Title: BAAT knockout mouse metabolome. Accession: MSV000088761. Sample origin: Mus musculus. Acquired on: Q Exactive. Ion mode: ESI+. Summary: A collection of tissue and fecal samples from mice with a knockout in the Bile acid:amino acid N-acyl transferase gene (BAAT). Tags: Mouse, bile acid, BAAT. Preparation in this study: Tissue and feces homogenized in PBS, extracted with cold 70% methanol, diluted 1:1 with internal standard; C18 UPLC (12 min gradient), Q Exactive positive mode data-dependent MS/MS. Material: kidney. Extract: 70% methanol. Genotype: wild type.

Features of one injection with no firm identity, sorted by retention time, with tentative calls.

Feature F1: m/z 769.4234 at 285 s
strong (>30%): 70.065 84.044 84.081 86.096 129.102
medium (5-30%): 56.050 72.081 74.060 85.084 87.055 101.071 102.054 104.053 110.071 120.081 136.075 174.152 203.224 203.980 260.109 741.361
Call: Tentative composition C38H57N8O9+. This ion alone may not settle the call. Estimated probability 0.75.
Peaks:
- m/z 136.075 C8H10NO+
- m/z 129.102 C6H13N2O+
- m/z 120.081 C8H10N+
- m/z 110.071 C5H8N3+
- m/z 102.054 C4H8NO2+
- m/z 101.071 C4H9N2O+
- m/z 87.055 C3H7N2O+
- m/z 86.096 C5H12N+
- m/z 84.081 C5H10N+
- m/z 84.044 C4H6NO+
- m/z 74.060 C3H8NO+
- m/z 72.081 C4H10N+
- m/z 70.065 C4H8N+
- m/z 56.050 C3H6N+

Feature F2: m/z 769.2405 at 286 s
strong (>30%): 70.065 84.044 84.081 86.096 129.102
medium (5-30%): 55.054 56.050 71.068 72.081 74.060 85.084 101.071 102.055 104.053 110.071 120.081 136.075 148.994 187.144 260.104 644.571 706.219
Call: Low-mass fragments fit 129.102 C6H13N2O+, 120.081 C8H10N+, 110.071 C5H8N3+, 102.055 C4H8NO2+, 101.071 C4H9N2O+, 86.096 C5H12N+, 84.081 C5H10N+, 84.044 C4H6NO+, 74.060 C3H8NO+, 72.081 C4H10N+, 70.065 C4H8N+, 56.050 C3H6N+, 55.054 C4H7+. Possible markers: 120.081 (phenylalanine immonium), 110.071 (histidine immonium), 86.096 (leucine or isoleucine immonium).

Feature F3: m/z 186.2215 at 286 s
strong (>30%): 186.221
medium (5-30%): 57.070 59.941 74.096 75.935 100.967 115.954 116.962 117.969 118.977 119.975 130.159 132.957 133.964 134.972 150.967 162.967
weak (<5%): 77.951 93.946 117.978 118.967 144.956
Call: The ion is C12H28N+. Some main peaks are unassigned, so the spectrum may be mixed.

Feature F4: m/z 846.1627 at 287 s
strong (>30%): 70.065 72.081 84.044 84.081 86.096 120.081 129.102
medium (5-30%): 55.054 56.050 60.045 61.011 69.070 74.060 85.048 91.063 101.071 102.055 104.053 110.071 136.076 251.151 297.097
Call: Low-mass fragments fit 136.076 C8H10NO+, 129.102 C6H13N2O+, 120.081 C8H10N+, 110.071 C5H8N3+, 102.055 C4H8NO2+, 101.071 C4H9N2O+, 86.096 C5H12N+, 84.081 C5H10N+, 84.044 C4H6NO+, 74.060 C3H8NO+, 72.081 C4H10N+, 70.065 C4H8N+, 69.070 C5H9+, 60.045 C2H6NO+, 56.050 C3H6N+, 55.054 C4H7+. Possible markers: 136.076 (tyrosine immonium), 120.081 (phenylalanine immonium), 110.071 (histidine immonium).

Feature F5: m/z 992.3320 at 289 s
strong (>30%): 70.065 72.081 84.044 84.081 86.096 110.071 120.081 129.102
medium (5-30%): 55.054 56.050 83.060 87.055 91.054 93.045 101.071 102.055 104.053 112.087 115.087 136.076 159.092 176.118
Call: Low-mass fragments fit 159.092 C10H11N2+, 136.076 C8H10NO+, 129.102 C6H13N2O+, 120.081 C8H10N+, 115.087 C5H11N2O+, 112.087 C5H10N3+, 110.071 C5H8N3+, 102.055 C4H8NO2+, 101.071 C4H9N2O+, 93.045 C5H5N2+, 91.054 C7H7+, 87.055 C3H7N2O+, 86.096 C5H12N+, 84.081 C5H10N+, 84.044 C4H6NO+, 83.060 C4H7N2+, 72.081 C4H10N+, 70.065 C4H8N+, 56.050 C3H6N+, 55.054 C4H7+. Possible markers: 159.092 (tryptophan immonium), 120.081 (phenylalanine immonium), 110.071 (histidine immonium).

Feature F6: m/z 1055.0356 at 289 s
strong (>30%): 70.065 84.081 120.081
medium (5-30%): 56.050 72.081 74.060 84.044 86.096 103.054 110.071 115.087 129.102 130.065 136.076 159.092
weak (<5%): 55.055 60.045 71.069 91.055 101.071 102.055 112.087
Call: Low-mass fragments fit 159.092 C10H11N2+, 136.076 C8H10NO+, 130.065 C9H8N+, 129.102 C6H13N2O+, 120.081 C8H10N+, 115.087 C5H11N2O+, 110.071 C5H8N3+, 103.054 C8H7+, 86.096 C5H12N+, 84.081 C5H10N+, 84.044 C4H6NO+, 74.060 C3H8NO+, 72.081 C4H10N+, 70.065 C4H8N+, 56.050 C3H6N+. Possible markers: 120.081 (phenylalanine immonium), 86.096 (leucine or isoleucine immonium), 84.081 (lysine or pipecolate immonium).

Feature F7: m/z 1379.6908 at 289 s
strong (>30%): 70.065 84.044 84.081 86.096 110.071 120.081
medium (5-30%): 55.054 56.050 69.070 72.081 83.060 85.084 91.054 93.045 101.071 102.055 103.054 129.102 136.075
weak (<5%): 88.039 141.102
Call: Low-mass fragments fit 136.075 C8H10NO+, 129.102 C6H13N2O+, 120.081 C8H10N+, 110.071 C5H8N3+, 103.054 C8H7+, 102.055 C4H8NO2+, 101.071 C4H9N2O+, 93.045 C5H5N2+, 91.054 C7H7+, 86.096 C5H12N+, 84.081 C5H10N+, 84.044 C4H6NO+, 83.060 C4H7N2+, 72.081 C4H10N+, 70.065 C4H8N+, 69.070 C5H9+, 56.050 C3H6N+, 55.054 C4H7+. Possible markers: 120.081 (phenylalanine immonium), 110.071 (histidine immonium), 86.096 (leucine or isoleucine immonium).

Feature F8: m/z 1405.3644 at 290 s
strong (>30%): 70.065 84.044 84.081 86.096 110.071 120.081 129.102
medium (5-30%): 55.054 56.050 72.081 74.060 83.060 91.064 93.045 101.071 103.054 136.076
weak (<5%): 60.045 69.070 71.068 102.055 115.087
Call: Low-mass fragments fit 136.076 C8H10NO+, 129.102 C6H13N2O+, 120.081 C8H10N+, 110.071 C5H8N3+, 103.054 C8H7+, 101.071 C4H9N2O+, 93.045 C5H5N2+, 86.096 C5H12N+, 84.081 C5H10N+, 84.044 C4H6NO+, 83.060 C4H7N2+, 74.060 C3H8NO+, 72.081 C4H10N+, 70.065 C4H8N+, 56.050 C3H6N+, 55.054 C4H7+. Possible markers: 136.076 (tyrosine immonium), 120.081 (phenylalanine immonium), 110.071 (histidine immonium).

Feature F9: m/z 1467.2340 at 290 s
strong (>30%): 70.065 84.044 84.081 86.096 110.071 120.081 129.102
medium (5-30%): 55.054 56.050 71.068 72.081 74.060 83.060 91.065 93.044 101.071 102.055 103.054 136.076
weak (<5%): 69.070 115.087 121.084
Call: Low-mass fragments fit 136.076 C8H10NO+, 129.102 C6H13N2O+, 120.081 C8H10N+, 110.071 C5H8N3+, 103.054 C8H7+, 102.055 C4H8NO2+, 101.071 C4H9N2O+, 93.044 C5H5N2+, 86.096 C5H12N+, 84.081 C5H10N+, 84.044 C4H6NO+, 83.060 C4H7N2+, 74.060 C3H8NO+, 72.081 C4H10N+, 70.065 C4H8N+, 56.050 C3H6N+, 55.054 C4H7+. Possible markers: 136.076 (tyrosine immonium), 120.081 (phenylalanine immonium), 110.071 (histidine immonium).

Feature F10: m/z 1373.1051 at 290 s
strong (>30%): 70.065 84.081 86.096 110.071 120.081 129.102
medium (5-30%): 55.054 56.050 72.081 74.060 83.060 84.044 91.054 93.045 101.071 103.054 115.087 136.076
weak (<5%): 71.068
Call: Low-mass fragments fit 136.076 C8H10NO+, 129.102 C6H13N2O+, 120.081 C8H10N+, 115.087 C5H11N2O+, 110.071 C5H8N3+, 103.054 C8H7+, 101.071 C4H9N2O+, 93.045 C5H5N2+, 91.054 C7H7+, 86.096 C5H12N+, 84.081 C5H10N+, 84.044 C4H6NO+, 83.060 C4H7N2+, 74.060 C3H8NO+, 72.081 C4H10N+, 70.065 C4H8N+, 56.050 C3H6N+, 55.054 C4H7+. Possible markers: 120.081 (phenylalanine immonium), 110.071 (histidine immonium), 86.096 (leucine or isoleucine immonium).

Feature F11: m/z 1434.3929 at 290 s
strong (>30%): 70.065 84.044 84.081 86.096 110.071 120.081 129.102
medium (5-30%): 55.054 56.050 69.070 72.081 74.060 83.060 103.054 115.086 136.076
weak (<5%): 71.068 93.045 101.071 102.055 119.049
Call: Low-mass fragments fit 136.076 C8H10NO+, 129.102 C6H13N2O+, 120.081 C8H10N+, 115.086 C5H11N2O+, 110.071 C5H8N3+, 103.054 C8H7+, 86.096 C5H12N+, 84.081 C5H10N+, 84.044 C4H6NO+, 83.060 C4H7N2+, 74.060 C3H8NO+, 72.081 C4H10N+, 70.065 C4H8N+, 69.070 C5H9+, 56.050 C3H6N+, 55.054 C4H7+. Possible markers: 136.076 (tyrosine immonium), 120.081 (phenylalanine immonium), 110.071 (histidine immonium).

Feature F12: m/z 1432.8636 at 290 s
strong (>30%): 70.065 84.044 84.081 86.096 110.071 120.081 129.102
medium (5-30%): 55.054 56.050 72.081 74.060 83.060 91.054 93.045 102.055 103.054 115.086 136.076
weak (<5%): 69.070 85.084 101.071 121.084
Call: Low-mass fragments fit 136.076 C8H10NO+, 129.102 C6H13N2O+, 120.081 C8H10N+, 115.086 C5H11N2O+, 110.071 C5H8N3+, 103.054 C8H7+, 102.055 C4H8NO2+, 93.045 C5H5N2+, 91.054 C7H7+, 86.096 C5H12N+, 84.081 C5H10N+, 84.044 C4H6NO+, 83.060 C4H7N2+, 74.060 C3H8NO+, 72.081 C4H10N+, 70.065 C4H8N+, 56.050 C3H6N+, 55.054 C4H7+. Possible markers: 136.076 (tyrosine immonium), 120.081 (phenylalanine immonium), 110.071 (histidine immonium).

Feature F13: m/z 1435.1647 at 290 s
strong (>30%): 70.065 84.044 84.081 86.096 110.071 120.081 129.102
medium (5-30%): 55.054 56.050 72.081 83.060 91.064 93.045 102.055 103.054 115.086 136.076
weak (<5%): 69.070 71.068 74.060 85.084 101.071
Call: Low-mass fragments fit 136.076 C8H10NO+, 129.102 C6H13N2O+, 120.081 C8H10N+, 115.086 C5H11N2O+, 110.071 C5H8N3+, 103.054 C8H7+, 102.055 C4H8NO2+, 93.045 C5H5N2+, 86.096 C5H12N+, 84.081 C5H10N+, 84.044 C4H6NO+, 83.060 C4H7N2+, 72.081 C4H10N+, 70.065 C4H8N+, 56.050 C3H6N+, 55.054 C4H7+. Possible markers: 136.076 (tyrosine immonium), 120.081 (phenylalanine immonium), 110.071 (histidine immonium).

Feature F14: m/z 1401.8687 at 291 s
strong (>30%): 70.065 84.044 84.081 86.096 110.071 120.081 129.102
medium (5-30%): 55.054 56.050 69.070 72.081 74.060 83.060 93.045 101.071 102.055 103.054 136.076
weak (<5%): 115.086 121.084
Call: Low-mass fragments fit 136.076 C8H10NO+, 129.102 C6H13N2O+, 120.081 C8H10N+, 110.071 C5H8N3+, 103.054 C8H7+, 102.055 C4H8NO2+, 101.071 C4H9N2O+, 93.045 C5H5N2+, 86.096 C5H12N+, 84.081 C5H10N+, 84.044 C4H6NO+, 83.060 C4H7N2+, 74.060 C3H8NO+, 72.081 C4H10N+, 70.065 C4H8N+, 69.070 C5H9+, 56.050 C3H6N+, 55.054 C4H7+. Possible markers: 136.076 (tyrosine immonium), 120.081 (phenylalanine immonium), 110.071 (histidine immonium).

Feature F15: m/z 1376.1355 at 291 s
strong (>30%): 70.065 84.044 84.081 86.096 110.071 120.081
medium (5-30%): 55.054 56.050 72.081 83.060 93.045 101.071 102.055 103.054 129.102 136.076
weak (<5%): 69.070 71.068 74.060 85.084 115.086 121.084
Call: Low-mass fragments fit 136.076 C8H10NO+, 129.102 C6H13N2O+, 120.081 C8H10N+, 110.071 C5H8N3+, 103.054 C8H7+, 102.055 C4H8NO2+, 101.071 C4H9N2O+, 93.045 C5H5N2+, 86.096 C5H12N+, 84.081 C5H10N+, 84.044 C4H6NO+, 83.060 C4H7N2+, 72.081 C4H10N+, 70.065 C4H8N+, 56.050 C3H6N+, 55.054 C4H7+. Possible markers: 136.076 (tyrosine immonium), 120.081 (phenylalanine immonium), 110.071 (histidine immonium).

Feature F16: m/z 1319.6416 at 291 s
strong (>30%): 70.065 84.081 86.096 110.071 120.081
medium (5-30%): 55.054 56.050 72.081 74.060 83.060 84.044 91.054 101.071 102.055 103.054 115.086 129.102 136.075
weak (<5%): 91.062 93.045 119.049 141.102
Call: Low-mass fragments fit 136.075 C8H10NO+, 129.102 C6H13N2O+, 120.081 C8H10N+, 115.086 C5H11N2O+, 110.071 C5H8N3+, 103.054 C8H7+, 102.055 C4H8NO2+, 101.071 C4H9N2O+, 91.054 C7H7+, 86.096 C5H12N+, 84.081 C5H10N+, 84.044 C4H6NO+, 83.060 C4H7N2+, 74.060 C3H8NO+, 72.081 C4H10N+, 70.065 C4H8N+, 56.050 C3H6N+, 55.054 C4H7+. Possible markers: 136.075 (tyrosine immonium), 120.081 (phenylalanine immonium), 110.071 (histidine immonium).

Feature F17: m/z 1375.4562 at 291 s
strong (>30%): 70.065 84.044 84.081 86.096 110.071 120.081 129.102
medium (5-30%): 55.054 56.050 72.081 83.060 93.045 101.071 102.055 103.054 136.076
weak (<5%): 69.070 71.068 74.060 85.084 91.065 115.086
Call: Low-mass fragments fit 136.076 C8H10NO+, 129.102 C6H13N2O+, 120.081 C8H10N+, 110.071 C5H8N3+, 103.054 C8H7+, 102.055 C4H8NO2+, 101.071 C4H9N2O+, 93.045 C5H5N2+, 86.096 C5H12N+, 84.081 C5H10N+, 84.044 C4H6NO+, 83.060 C4H7N2+, 72.081 C4H10N+, 70.065 C4H8N+, 56.050 C3H6N+, 55.054 C4H7+. Possible markers: 136.076 (tyrosine immonium), 120.081 (phenylalanine immonium), 110.071 (histidine immonium).

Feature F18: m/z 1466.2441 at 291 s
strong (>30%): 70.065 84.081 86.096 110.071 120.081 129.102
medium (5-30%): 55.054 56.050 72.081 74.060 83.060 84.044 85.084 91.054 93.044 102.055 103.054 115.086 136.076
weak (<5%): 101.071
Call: Low-mass fragments fit 136.076 C8H10NO+, 129.102 C6H13N2O+, 120.081 C8H10N+, 115.086 C5H11N2O+, 110.071 C5H8N3+, 103.054 C8H7+, 102.055 C4H8NO2+, 93.044 C5H5N2+, 91.054 C7H7+, 86.096 C5H12N+, 84.081 C5H10N+, 84.044 C4H6NO+, 83.060 C4H7N2+, 74.060 C3H8NO+, 72.081 C4H10N+, 70.065 C4H8N+, 56.050 C3H6N+, 55.054 C4H7+. Possible markers: 136.076 (tyrosine immonium), 120.081 (phenylalanine immonium), 110.071 (histidine immonium).

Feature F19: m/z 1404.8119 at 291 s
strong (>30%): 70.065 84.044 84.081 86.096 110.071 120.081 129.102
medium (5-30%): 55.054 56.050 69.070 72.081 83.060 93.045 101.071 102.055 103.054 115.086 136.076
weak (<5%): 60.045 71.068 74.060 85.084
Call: Low-mass fragments fit 136.076 C8H10NO+, 129.102 C6H13N2O+, 120.081 C8H10N+, 115.086 C5H11N2O+, 110.071 C5H8N3+, 103.054 C8H7+, 102.055 C4H8NO2+, 101.071 C4H9N2O+, 93.045 C5H5N2+, 86.096 C5H12N+, 84.081 C5H10N+, 84.044 C4H6NO+, 83.060 C4H7N2+, 72.081 C4H10N+, 70.065 C4H8N+, 69.070 C5H9+, 56.050 C3H6N+, 55.054 C4H7+. Possible markers: 136.076 (tyrosine immonium), 120.081 (phenylalanine immonium), 110.071 (histidine immonium).

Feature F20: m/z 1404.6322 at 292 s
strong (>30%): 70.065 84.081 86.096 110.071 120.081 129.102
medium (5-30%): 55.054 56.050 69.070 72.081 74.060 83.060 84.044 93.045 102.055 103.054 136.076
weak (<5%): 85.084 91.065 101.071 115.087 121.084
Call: Low-mass fragments fit 136.076 C8H10NO+, 129.102 C6H13N2O+, 120.081 C8H10N+, 110.071 C5H8N3+, 103.054 C8H7+, 102.055 C4H8NO2+, 93.045 C5H5N2+, 86.096 C5H12N+, 84.081 C5H10N+, 84.044 C4H6NO+, 83.060 C4H7N2+, 74.060 C3H8NO+, 72.081 C4H10N+, 70.065 C4H8N+, 69.070 C5H9+, 56.050 C3H6N+, 55.054 C4H7+. Possible markers: 136.076 (tyrosine immonium), 120.081 (phenylalanine immonium), 110.071 (histidine immonium).

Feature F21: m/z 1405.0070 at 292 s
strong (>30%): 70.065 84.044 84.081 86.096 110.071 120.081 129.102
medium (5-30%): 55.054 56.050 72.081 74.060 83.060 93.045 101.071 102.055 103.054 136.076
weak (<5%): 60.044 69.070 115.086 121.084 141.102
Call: Low-mass fragments fit 136.076 C8H10NO+, 129.102 C6H13N2O+, 120.081 C8H10N+, 110.071 C5H8N3+, 103.054 C8H7+, 102.055 C4H8NO2+, 101.071 C4H9N2O+, 93.045 C5H5N2+, 86.096 C5H12N+, 84.081 C5H10N+, 84.044 C4H6NO+, 83.060 C4H7N2+, 74.060 C3H8NO+, 72.081 C4H10N+, 70.065 C4H8N+, 56.050 C3H6N+, 55.054 C4H7+. Possible markers: 136.076 (tyrosine immonium), 120.081 (phenylalanine immonium), 110.071 (histidine immonium).

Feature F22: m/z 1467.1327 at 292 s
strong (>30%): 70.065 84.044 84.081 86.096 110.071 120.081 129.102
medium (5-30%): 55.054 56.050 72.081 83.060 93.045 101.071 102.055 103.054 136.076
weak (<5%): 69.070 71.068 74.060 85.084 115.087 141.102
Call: Low-mass fragments fit 136.076 C8H10NO+, 129.102 C6H13N2O+, 120.081 C8H10N+, 110.071 C5H8N3+, 103.054 C8H7+, 102.055 C4H8NO2+, 101.071 C4H9N2O+, 93.045 C5H5N2+, 86.096 C5H12N+, 84.081 C5H10N+, 84.044 C4H6NO+, 83.060 C4H7N2+, 72.081 C4H10N+, 70.065 C4H8N+, 56.050 C3H6N+, 55.054 C4H7+. Possible markers: 136.076 (tyrosine immonium), 120.081 (phenylalanine immonium), 110.071 (histidine immonium).
